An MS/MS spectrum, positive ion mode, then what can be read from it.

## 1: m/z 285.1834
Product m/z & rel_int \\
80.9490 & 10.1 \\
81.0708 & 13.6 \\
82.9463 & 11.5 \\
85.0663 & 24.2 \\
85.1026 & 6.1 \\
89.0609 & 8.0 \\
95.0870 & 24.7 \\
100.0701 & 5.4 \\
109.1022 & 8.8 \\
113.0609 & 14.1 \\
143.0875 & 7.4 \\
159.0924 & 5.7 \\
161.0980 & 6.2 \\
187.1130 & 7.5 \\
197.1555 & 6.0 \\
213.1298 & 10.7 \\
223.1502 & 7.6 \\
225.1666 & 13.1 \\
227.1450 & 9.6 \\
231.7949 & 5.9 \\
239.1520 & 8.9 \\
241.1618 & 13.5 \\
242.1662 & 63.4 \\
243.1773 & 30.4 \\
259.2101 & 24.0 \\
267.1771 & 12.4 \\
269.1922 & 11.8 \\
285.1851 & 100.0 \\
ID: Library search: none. No confident formula. Small ions: 109.1022 C8H13+, 81.0708 C6H9+. RT = 5.0 min

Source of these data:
Listed for the study as a whole: Homo sapiens, environmental samples
Acquired on: Orbitrap (Q-Exactive)
Study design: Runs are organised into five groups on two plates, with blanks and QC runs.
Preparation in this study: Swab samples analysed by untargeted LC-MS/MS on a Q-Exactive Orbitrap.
Material: swab
MassIVE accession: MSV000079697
